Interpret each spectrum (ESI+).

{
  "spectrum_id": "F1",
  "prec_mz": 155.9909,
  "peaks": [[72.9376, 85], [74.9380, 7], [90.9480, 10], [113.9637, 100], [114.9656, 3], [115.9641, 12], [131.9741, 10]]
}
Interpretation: Reads as inorganic or metal-containing ion. (p = 0.80). Retention 2.2 min.

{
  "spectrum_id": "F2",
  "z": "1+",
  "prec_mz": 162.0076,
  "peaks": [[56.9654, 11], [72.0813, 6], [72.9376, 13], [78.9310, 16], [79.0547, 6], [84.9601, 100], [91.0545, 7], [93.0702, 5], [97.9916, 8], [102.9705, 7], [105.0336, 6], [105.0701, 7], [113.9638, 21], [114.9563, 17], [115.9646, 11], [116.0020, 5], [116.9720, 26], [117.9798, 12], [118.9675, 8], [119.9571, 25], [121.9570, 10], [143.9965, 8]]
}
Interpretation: Reads as inorganic or metal-containing ion. (p = 0.80). Retention 2.1 min.

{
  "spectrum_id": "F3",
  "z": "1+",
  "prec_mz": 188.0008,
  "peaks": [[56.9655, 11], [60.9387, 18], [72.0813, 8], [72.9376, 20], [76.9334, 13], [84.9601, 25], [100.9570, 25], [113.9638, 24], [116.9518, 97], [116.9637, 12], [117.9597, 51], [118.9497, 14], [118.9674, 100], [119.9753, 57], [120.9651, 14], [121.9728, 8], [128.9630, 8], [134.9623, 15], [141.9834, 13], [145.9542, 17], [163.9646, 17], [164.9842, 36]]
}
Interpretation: Reads as inorganic or metal-containing ion. (p = 0.80). Retention 2.3 min.

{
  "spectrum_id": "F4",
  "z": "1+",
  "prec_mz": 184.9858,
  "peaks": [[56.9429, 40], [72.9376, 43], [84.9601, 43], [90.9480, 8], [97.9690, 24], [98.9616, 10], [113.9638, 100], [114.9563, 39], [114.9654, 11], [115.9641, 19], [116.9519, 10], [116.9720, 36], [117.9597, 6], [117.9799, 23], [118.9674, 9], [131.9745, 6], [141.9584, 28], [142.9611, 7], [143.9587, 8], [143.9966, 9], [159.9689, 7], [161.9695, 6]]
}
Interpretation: Reads as inorganic or metal-containing ion. (p = 0.80). Retention 2.3 min.

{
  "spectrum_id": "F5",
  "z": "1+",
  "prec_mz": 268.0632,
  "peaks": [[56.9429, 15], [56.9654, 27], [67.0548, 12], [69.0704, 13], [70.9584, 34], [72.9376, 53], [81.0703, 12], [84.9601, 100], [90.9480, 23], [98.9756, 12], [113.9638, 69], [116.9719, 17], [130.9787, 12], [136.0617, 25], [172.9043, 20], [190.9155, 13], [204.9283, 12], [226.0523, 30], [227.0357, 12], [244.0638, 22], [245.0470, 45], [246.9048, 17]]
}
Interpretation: Tentative composition C4H18N3O6S2+. Another ion of the same compound would help confirm this. Some main peaks are unassigned, so the spectrum may be mixed. Retention 2.2 min.

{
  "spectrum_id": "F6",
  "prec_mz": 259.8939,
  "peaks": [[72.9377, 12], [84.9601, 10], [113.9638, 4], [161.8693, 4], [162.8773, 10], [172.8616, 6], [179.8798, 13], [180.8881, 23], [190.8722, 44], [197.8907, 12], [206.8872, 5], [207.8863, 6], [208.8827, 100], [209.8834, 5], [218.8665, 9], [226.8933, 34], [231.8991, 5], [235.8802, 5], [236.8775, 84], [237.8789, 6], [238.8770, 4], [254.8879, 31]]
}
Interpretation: Reads as inorganic or metal-containing ion. (p = 0.80). Retention 2.3 min.

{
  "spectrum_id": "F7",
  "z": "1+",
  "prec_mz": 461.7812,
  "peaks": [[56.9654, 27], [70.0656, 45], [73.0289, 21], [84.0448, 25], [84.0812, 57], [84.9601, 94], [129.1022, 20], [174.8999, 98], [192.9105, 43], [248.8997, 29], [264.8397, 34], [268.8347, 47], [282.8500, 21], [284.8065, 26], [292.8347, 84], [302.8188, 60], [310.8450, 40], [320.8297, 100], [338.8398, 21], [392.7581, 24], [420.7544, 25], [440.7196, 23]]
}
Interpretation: Reads as inorganic or metal-containing ion. (p = 0.65). Retention 2.3 min.

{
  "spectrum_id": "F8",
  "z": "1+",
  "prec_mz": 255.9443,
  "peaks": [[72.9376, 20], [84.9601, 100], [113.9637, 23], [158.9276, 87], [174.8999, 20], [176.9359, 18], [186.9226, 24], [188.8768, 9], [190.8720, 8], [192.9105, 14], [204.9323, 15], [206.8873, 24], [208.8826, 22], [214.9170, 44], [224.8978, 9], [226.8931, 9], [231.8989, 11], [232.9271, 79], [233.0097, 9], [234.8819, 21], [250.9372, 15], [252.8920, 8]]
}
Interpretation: Reads as inorganic or metal-containing ion. (p = 0.80). Retention 2.3 min.

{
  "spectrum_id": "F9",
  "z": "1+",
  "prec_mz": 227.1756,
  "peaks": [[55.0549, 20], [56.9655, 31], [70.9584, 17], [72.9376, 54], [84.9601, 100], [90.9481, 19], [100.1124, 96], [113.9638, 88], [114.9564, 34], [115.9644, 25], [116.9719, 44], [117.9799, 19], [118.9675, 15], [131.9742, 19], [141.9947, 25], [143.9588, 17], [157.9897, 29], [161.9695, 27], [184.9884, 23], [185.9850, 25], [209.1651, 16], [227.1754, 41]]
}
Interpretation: Tentative composition C12H23N2O2+. Some main peaks are unassigned, so the spectrum may be mixed. Retention 2.2 min.

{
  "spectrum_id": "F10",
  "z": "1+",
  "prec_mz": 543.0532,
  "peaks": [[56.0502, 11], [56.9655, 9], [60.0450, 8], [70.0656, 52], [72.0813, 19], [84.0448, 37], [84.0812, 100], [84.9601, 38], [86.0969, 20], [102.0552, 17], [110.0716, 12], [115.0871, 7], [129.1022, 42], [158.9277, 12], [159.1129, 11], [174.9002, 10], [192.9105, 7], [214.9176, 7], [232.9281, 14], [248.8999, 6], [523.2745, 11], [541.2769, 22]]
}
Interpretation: By mass alone: 115.0871 C5H11N2O+, 110.0716 C5H8N3+, 102.0552 C4H8NO2+, 86.0969 C5H12N+, 84.0812 C5H10N+, 84.0448 C4H6NO+, 72.0813 C4H10N+, 70.0656 C4H8N+, 60.0450 C2H6NO+, 56.0502 C3H6N+. Retention 2.3 min.

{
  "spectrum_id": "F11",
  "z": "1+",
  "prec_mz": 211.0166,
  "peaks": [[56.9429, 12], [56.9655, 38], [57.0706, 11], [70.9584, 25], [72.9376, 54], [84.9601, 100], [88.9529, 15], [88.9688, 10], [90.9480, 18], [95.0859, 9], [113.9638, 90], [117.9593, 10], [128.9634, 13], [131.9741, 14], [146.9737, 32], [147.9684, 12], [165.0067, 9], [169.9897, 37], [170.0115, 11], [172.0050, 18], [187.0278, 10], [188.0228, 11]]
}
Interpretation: Reads as inorganic or metal-containing ion. (p = 0.65). Retention 2.3 min.

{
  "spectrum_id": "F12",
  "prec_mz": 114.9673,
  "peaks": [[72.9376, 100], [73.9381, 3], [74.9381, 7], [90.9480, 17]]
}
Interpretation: Reads as inorganic or metal-containing ion. (p = 0.80). Retention 2.3 min.

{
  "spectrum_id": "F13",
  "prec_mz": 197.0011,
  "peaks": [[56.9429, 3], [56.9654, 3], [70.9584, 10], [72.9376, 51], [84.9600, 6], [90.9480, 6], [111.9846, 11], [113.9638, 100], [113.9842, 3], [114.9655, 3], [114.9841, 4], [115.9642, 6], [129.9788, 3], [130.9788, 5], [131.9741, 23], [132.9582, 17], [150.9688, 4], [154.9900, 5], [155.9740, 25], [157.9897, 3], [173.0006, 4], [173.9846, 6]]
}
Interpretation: Reads as inorganic or metal-containing ion. (p = 0.80). Retention 2.3 min.

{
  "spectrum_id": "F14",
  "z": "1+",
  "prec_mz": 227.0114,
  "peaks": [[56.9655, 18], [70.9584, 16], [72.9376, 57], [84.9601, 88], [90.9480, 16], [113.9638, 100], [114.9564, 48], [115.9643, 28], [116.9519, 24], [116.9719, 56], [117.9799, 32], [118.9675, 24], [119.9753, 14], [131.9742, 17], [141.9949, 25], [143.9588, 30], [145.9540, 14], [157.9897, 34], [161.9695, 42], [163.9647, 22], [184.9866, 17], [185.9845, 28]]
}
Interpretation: Reads as inorganic or metal-containing ion. (p = 0.65). Retention 2.3 min.

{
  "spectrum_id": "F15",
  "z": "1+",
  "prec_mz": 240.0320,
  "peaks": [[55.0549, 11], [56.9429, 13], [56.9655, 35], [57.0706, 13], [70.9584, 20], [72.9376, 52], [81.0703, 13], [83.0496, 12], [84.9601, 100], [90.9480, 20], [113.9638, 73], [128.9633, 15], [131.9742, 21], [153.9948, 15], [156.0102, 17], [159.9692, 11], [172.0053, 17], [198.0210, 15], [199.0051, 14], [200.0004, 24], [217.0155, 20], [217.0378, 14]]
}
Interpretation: Precursor loses C2H2O to 198.0210. By mass alone: 83.0496 C5H7O+, 81.0703 C6H9+, 55.0549 C4H7+. Retention 2.2 min.

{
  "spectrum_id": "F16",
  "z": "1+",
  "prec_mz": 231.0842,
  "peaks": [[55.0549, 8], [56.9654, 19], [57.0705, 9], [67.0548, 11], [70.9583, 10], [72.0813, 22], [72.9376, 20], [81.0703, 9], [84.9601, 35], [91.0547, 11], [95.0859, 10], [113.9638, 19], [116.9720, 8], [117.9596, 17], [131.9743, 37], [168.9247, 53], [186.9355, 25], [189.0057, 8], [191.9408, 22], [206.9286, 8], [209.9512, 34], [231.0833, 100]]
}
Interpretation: By mass alone: 91.0547 C7H7+, 81.0703 C6H9+, 72.0813 C4H10N+, 67.0548 C5H7+, 57.0705 C4H9+, 55.0549 C4H7+. Retention 2.1 min.

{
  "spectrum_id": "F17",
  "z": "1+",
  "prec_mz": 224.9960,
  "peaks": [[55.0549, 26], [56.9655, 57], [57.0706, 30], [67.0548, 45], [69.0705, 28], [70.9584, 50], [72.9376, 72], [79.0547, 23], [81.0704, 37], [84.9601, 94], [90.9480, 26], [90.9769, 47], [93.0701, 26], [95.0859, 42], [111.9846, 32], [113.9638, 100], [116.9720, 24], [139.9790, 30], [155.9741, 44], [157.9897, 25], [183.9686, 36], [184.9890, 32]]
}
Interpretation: No annotation. Retention 2.1 min.

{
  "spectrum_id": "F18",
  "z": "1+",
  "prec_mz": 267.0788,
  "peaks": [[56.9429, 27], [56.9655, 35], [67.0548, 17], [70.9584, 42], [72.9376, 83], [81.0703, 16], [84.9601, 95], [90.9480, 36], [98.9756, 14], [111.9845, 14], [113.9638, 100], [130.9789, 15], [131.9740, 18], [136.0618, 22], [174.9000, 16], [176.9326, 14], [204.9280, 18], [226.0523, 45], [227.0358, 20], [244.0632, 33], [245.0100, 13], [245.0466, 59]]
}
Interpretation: By mass alone: 81.0703 C6H9+, 67.0548 C5H7+. Retention 2.2 min.

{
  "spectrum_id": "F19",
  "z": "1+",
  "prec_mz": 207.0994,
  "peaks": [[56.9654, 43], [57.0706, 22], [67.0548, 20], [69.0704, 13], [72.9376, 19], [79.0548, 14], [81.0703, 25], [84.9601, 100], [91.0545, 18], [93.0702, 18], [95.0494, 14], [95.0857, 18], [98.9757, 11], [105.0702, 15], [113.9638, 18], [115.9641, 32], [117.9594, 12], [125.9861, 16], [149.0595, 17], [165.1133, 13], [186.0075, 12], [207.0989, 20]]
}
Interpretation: By mass alone: 95.0857 C7H11+, 95.0494 C6H7O+, 93.0702 C7H9+, 81.0703 C6H9+, 79.0548 C6H7+, 69.0704 C5H9+, 67.0548 C5H7+, 57.0706 C4H9+. Retention 2.1 min.

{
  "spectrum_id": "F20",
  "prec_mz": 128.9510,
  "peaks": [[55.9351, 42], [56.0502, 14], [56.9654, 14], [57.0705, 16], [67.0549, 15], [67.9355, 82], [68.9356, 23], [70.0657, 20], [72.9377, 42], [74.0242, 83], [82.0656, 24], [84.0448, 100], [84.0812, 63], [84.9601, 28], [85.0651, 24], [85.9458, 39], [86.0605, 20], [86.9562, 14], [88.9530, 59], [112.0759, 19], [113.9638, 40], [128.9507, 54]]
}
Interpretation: Precursor loses HNCO to 85.9458. Retention 2.3 min.

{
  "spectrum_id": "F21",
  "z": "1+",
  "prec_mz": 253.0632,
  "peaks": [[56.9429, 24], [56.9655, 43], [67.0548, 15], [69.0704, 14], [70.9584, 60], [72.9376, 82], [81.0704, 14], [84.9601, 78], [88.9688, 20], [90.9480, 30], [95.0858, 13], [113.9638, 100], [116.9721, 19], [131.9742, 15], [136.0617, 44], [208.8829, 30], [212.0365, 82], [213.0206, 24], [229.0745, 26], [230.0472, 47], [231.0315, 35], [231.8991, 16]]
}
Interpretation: Likely iron adduct ion: FeC10H17N2O2+. (p = 0.81). Retention 2.2 min.

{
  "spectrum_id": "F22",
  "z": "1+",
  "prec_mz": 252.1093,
  "peaks": [[56.9655, 11], [57.0705, 5, "C4H9+"], [67.0548, 6, "C5H7+"], [69.0703, 5, "C5H9+"], [70.9584, 11], [72.9377, 12], [81.0704, 7, "C6H9+"], [84.9601, 9], [90.9481, 5], [95.0857, 7, "C7H11+"], [103.0392, 5, "C4H7O3+"], [113.9638, 12], [136.0617, 100, "C5H6N5+"], [149.0231, 7], [168.9246, 5], [205.0739, 5], [209.9513, 16], [212.0367, 15], [227.9610, 5], [229.0744, 7], [230.0475, 9], [231.0310, 5]]
}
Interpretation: Tentative composition C10H14N5O3+. (p = 0.68). Retention 2.1 min.
Ranked candidates for C10H13N5O3 [M+H]+: cordycepin, Nc1ncnc2c1ncn2C1OC(CO)CC1O, p=0.10; Oxetanocin A, Nc1ncnc2c1ncn2C1OC(CO)C1CO, p=0.05; other, p=0.85

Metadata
MS platform: Q Exactive Plus
Study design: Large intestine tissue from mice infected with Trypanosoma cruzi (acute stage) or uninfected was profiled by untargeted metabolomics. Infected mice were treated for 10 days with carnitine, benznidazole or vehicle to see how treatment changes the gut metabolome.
Run type: standard
Method: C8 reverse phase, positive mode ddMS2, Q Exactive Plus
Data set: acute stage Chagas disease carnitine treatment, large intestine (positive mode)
